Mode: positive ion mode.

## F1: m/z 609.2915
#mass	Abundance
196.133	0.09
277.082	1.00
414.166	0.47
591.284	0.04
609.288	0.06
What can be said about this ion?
Ranked ion formulas (unconfirmed): C32H41N4O8+ (score 0.14, explains 97%). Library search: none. CE 27.5.

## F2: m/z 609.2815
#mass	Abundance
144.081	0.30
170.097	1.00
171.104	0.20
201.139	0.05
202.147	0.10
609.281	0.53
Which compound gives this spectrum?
Fragments with one fitting formula: 170.097 C12H12N+, 144.081 C10H10N+. Ranked ion formulas (unconfirmed): C33H41N2O9+ (score 0.20, explains 97%). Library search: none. CE 27.5.

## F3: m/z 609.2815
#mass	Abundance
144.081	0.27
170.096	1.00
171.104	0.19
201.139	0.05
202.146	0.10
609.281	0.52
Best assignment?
Fragments with one fitting formula: 170.096 C12H12N+, 144.081 C10H10N+. Ranked ion formulas (unconfirmed): C33H41N2O9+ (score 0.23, explains 100%). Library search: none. CE 27.5.

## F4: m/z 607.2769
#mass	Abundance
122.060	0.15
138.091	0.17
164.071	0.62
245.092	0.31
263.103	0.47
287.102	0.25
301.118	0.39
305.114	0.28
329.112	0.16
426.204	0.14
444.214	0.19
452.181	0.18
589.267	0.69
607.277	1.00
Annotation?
Likely formula C32H38N4O8 ([M+H]+, ion C32H39N4O8+). (p = 0.81). CE 27.5.
Fragment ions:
122.060 C7H8NO+
138.091 C8H12NO+
164.071 C9H10NO2+
245.092 C13H13N2O3+
263.103 C13H15N2O4+
301.118 C16H17N2O4+
305.114 C15H17N2O5+
329.112 C14H19NO8+•
444.214 C23H30N3O6+ (C9H9NO2 lost)
589.267 C32H37N4O7+ (H2O lost)
607.277 precursor

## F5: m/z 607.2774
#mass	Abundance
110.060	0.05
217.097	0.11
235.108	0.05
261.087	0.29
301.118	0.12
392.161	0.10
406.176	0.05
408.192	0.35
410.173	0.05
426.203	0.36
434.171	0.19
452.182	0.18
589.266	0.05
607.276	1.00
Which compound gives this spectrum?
Best ion formula, uncertain: C32H39N4O8+. (p = 0.51). CE 27.5.
Fragment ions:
110.060 C6H8NO+
217.097 C12H13N2O2+
235.108 C12H15N2O3+
261.087 C13H13N2O4+
301.118 C16H17N2O4+
392.161 C22H22N3O4+
406.176 C23H24N3O4+
408.192 C23H26N3O4+ (C9H13NO4 lost)
426.203 C23H28N3O5+ (C9H11NO3 lost)
434.171 C24H24N3O5+ (C8H15NO3 lost)
452.182 C24H26N3O6+ (C8H13NO2 lost)
589.266 C32H37N4O7+ (H2O lost)
607.276 precursor

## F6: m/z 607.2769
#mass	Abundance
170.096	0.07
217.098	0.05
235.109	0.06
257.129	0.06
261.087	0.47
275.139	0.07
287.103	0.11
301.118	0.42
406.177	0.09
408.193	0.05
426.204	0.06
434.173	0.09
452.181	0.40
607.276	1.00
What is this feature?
Best ion formula, uncertain: C32H39N4O8+. (p = 0.51). CE 27.5.
Fragment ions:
170.096 C12H12N+
217.098 C12H13N2O2+
235.109 C12H15N2O3+
257.129 C15H17N2O2+
261.087 C13H13N2O4+
275.139 C15H19N2O3+
287.103 C15H15N2O4+
301.118 C16H17N2O4+
406.177 C23H24N3O4+
408.193 C23H26N3O4+ (C9H13NO4 lost)
452.181 C24H26N3O6+ (C8H13NO2 lost)
607.276 precursor

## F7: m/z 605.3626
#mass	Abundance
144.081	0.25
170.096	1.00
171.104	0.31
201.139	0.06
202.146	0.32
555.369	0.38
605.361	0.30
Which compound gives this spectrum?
Fragments with one fitting formula: 170.096 C12H12N+, 144.081 C10H10N+. No formula scored well. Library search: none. CE 27.5.

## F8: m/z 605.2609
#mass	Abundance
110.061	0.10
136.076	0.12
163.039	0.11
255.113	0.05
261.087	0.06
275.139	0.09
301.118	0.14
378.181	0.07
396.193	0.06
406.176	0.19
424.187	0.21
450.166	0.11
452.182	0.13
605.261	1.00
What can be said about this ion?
Fragments with one fitting formula: 136.076 C8H10NO+, 110.061 C6H8NO+. Commonly read as 136.076 (tyrosine immonium), though other structures fit. Ranked ion formulas (unconfirmed): C32H37N4O8+ (score 0.36, explains 92%). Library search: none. CE 27.5.

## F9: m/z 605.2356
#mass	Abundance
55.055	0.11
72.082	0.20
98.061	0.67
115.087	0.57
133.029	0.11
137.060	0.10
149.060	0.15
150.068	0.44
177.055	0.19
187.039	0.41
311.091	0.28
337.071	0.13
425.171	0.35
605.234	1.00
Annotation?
Fragments with one fitting formula: 115.087 C5H11N2O+, 98.061 C5H8NO+. No formula scored well. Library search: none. CE 27.5.

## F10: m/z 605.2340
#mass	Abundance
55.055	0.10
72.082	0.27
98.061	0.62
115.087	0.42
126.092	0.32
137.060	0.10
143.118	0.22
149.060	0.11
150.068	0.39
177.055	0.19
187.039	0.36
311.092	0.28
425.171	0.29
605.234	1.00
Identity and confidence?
Precursor loses C6H12O6 to 425.171. Fragments with one fitting formula: 143.118 C7H15N2O+, 137.060 C8H9O2+, 126.092 C7H12NO+, 115.087 C5H11N2O+, 98.061 C5H8NO+. Ranked ion formulas (unconfirmed): C29H37N2O12+ (score 0.17, explains 84%). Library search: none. CE 27.5.

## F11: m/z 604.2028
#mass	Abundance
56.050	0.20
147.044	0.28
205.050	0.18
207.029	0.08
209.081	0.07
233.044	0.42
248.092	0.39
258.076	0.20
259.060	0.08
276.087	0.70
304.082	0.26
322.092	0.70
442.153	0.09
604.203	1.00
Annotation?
Likely formula C29H33NO13 ([M+H]+, ion C29H34NO13+). (p = 0.85). CE 27.5.
Fragment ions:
56.050 C3H6N+
147.044 C9H7O2+
205.050 C11H9O4+
207.029 C10H7O5+
209.081 C11H13O4+
233.044 C12H9O5+
248.092 C13H14NO4+
258.076 C14H12NO4+
259.060 C14H11O5+
276.087 C14H14NO5+
304.082 C15H14NO6+
322.092 C15H16NO7+
604.203 precursor

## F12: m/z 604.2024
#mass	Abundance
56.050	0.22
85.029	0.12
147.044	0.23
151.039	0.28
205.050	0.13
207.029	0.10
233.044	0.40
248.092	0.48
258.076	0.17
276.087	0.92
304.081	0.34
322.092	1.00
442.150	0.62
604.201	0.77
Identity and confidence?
Likely formula C29H33NO13 ([M+H]+, ion C29H34NO13+). (p = 0.84). CE 27.5.
Fragment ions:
56.050 C3H6N+
85.029 C4H5O2+
147.044 C9H7O2+
151.039 C8H7O3+
205.050 C11H9O4+
207.029 C10H7O5+
233.044 C12H9O5+
248.092 C13H14NO4+
258.076 C14H12NO4+
276.087 C14H14NO5+
304.081 C15H14NO6+
322.092 C15H16NO7+
442.150 C23H24NO8+ (C6H10O5 lost)
604.201 precursor

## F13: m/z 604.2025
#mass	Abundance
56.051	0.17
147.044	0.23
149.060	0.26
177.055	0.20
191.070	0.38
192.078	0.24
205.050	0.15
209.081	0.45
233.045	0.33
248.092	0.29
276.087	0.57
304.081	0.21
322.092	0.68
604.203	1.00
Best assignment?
Likely formula C29H33NO13 ([M+H]+, ion C29H34NO13+). (p = 0.84). CE 27.5.
Fragment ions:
56.051 C3H6N+
147.044 C9H7O2+
149.060 C9H9O2+
177.055 C10H9O3+
191.070 C11H11O3+
192.078 C11H12O3+•
205.050 C11H9O4+
209.081 C11H13O4+
233.045 C12H9O5+
248.092 C13H14NO4+
276.087 C14H14NO5+
322.092 C15H16NO7+
604.203 precursor

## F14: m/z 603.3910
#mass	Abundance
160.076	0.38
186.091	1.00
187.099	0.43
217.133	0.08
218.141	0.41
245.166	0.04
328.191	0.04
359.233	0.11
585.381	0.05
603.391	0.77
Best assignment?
Best ion formula, uncertain: C36H51N4O4+. (p = 0.51). CE 27.5.
Fragment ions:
160.076 C10H10NO+
186.091 C12H12NO+
187.099 C12H13NO+•
217.133 C13H17N2O+
218.141 C13H18N2O+•
328.191 C20H26NO3+
359.233 C21H31N2O3+
585.381 C36H49N4O3+ (H2O lost)
603.391 precursor

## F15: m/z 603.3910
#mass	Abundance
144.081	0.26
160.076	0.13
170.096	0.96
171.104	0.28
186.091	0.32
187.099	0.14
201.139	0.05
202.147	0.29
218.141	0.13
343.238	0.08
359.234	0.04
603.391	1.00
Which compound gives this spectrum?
Fragments with one fitting formula: 170.096 C12H12N+, 144.081 C10H10N+. Ranked ion formulas (unconfirmed): C36H51N4O4+ (score 0.29, explains 94%). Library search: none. CE 27.5.

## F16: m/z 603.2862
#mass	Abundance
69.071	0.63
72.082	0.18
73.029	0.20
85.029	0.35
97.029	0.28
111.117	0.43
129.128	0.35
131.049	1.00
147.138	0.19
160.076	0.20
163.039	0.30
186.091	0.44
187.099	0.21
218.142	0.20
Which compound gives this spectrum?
Fragments with one fitting formula: 147.138 C8H19O2+, 129.128 C8H17O+, 111.117 C8H15+, 97.029 C5H5O2+. No formula scored well. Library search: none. CE 27.5.

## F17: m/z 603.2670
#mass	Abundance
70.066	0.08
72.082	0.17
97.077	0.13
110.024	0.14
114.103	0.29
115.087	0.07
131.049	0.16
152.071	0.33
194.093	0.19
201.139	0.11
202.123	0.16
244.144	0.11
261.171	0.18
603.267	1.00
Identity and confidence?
Fragments with one fitting formula: 152.071 C8H10NO2+, 115.087 C5H11N2O+, 114.103 C5H12N3+, 110.024 C5H4NO2+, 97.077 C5H9N2+. No formula scored well. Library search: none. CE 27.5.

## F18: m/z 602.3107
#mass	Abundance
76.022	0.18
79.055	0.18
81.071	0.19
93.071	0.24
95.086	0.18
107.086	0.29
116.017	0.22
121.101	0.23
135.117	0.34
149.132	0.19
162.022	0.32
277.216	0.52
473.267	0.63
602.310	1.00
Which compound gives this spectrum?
Likely formula C28H47N3O9S ([M+H]+, ion C28H48N3O9S+). (p = 0.80). CE 27.5.
Fragment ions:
76.022 C2H6NS+
79.055 C6H7+
81.071 C6H9+
93.071 C7H9+
95.086 C7H11+
107.086 C8H11+
116.017 C4H6NOS+
121.101 C9H13+
135.117 C10H15+
149.132 C11H17+
277.216 C18H29O2+
473.267 C23H41N2O6S+ (C5H7NO3 lost)
602.310 precursor

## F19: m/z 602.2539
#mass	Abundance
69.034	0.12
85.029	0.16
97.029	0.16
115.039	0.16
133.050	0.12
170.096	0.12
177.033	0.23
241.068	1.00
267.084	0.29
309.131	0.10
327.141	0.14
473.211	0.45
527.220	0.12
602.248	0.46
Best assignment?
Precursor loses C5H7NO3 to 473.211. Fragments with one fitting formula: 170.096 C12H12N+, 133.050 C5H9O4+, 115.039 C5H7O3+, 97.029 C5H5O2+, 85.029 C4H5O2+. Ranked ion formulas (unconfirmed): C30H40N3O8S+ (score 0.09, explains 92%). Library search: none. CE 27.5.

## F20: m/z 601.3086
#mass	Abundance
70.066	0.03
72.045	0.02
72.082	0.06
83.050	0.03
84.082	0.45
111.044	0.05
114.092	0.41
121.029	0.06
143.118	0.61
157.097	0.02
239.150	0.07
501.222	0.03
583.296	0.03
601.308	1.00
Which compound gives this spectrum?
Fragments with one fitting formula: 143.118 C7H15N2O+, 114.092 C6H12NO+, 111.044 C6H7O2+. No formula scored well. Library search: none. CE 27.5.

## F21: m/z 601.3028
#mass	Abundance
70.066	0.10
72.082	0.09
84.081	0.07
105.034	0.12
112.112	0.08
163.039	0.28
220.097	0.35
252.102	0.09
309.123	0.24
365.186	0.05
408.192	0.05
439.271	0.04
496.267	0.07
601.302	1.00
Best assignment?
Fragments with one fitting formula: 112.112 C7H14N+, 84.081 C5H10N+. Commonly read as 84.081 (lysine or pipecolate immonium), though other structures fit. No formula scored well. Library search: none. CE 27.5.

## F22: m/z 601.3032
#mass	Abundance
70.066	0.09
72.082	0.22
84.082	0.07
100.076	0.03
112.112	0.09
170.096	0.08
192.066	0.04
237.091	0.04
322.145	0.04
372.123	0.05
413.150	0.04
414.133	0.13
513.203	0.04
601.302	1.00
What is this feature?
Fragments with one fitting formula: 170.096 C12H12N+, 112.112 C7H14N+, 100.076 C5H10NO+. No formula scored well. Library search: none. CE 27.5.

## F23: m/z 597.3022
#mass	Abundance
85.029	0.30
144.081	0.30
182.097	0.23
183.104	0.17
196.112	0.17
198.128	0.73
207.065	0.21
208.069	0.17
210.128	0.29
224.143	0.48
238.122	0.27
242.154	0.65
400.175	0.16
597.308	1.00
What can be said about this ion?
Fragments with one fitting formula: 144.081 C10H10N+. Ranked ion formulas (unconfirmed): C29H45N2O11+ (score 0.26, explains 85%). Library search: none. CE 27.5.

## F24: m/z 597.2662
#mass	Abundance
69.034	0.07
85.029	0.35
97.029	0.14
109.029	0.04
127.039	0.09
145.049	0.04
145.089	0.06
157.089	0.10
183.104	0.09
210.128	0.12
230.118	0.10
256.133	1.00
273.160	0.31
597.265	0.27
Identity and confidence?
Best ion formula, uncertain: C28H41N2O12+. (p = 0.58). CE 27.5.
Fragment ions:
69.034 C4H5O+
85.029 C4H5O2+
97.029 C5H5O2+
109.029 C6H5O2+
127.039 C6H7O3+
145.049 C6H9O4+
157.089 C11H11N+•
210.128 C15H16N+
230.118 C14H16NO2+
256.133 C16H18NO2+
273.160 C16H21N2O2+
597.265 precursor

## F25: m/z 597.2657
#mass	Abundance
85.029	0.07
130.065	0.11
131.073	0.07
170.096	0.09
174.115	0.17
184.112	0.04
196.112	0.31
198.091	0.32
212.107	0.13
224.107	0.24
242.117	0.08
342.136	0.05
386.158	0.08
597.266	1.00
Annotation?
Best ion formula, uncertain: C28H41N2O12+. (p = 0.65). CE 27.5.
Fragment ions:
85.029 C4H5O2+
130.065 C9H8N+
131.073 C9H9N+•
170.096 C12H12N+
174.115 C11H14N2+•
184.112 C13H14N+
196.112 C14H14N+
198.091 C13H12NO+
212.107 C14H14NO+
224.107 C15H14NO+
386.158 C18H26O9+•
597.266 precursor

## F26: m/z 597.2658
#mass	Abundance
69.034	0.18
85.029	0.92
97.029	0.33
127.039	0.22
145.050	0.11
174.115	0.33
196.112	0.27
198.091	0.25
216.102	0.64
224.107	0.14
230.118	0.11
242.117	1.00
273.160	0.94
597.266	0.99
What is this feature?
Best ion formula, uncertain: C28H41N2O12+. (p = 0.65). CE 27.5.
Fragment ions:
69.034 C4H5O+
85.029 C4H5O2+
97.029 C5H5O2+
127.039 C6H7O3+
145.050 C6H9O4+
174.115 C11H14N2+•
196.112 C14H14N+
198.091 C13H12NO+
216.102 C13H14NO2+
224.107 C15H14NO+
230.118 C14H16NO2+
242.117 C15H16NO2+
273.160 C16H21N2O2+
597.266 precursor

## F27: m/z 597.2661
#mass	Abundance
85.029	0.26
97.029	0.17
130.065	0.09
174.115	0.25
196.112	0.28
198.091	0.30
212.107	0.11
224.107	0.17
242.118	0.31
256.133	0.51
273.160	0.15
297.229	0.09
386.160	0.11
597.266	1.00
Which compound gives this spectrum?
Best ion formula, uncertain: C28H41N2O12+. (p = 0.65). CE 27.5.
Fragment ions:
85.029 C4H5O2+
97.029 C5H5O2+
130.065 C9H8N+
174.115 C11H14N2+•
196.112 C14H14N+
198.091 C13H12NO+
212.107 C14H14NO+
224.107 C15H14NO+
242.118 C15H16NO2+
256.133 C16H18NO2+
273.160 C16H21N2O2+
386.160 C21H24NO6+
597.266 precursor

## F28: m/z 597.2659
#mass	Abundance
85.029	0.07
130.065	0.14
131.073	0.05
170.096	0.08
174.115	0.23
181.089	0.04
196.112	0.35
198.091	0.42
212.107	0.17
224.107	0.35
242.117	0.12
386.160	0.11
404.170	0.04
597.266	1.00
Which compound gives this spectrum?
Best ion formula, uncertain: C28H41N2O12+. (p = 0.65). CE 27.5.
Fragment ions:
85.029 C4H5O2+
130.065 C9H8N+
131.073 C9H9N+•
170.096 C12H12N+
174.115 C11H14N2+•
181.089 C13H11N+•
196.112 C14H14N+
198.091 C13H12NO+
212.107 C14H14NO+
224.107 C15H14NO+
242.117 C15H16NO2+
386.160 C21H24NO6+
404.170 C21H26NO7+ (C7H15NO5 lost)
597.266 precursor

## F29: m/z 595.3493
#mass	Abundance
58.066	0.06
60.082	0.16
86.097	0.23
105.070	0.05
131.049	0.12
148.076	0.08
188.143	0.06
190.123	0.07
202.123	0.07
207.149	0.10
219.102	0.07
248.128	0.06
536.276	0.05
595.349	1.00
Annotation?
Precursor loses C3H9N to 536.276. Fragments with one fitting formula: 105.070 C8H9+, 86.097 C5H12N+. Commonly read as 86.097 (leucine or isoleucine immonium), though other structures fit. No formula scored well. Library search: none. CE 27.5.

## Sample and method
Study organism: Selaginella moellendorffii
Instrument: Q Exactive
Project: Reference metabolome of Selaginella moellendorffii, several tissues, redundant spectra removed
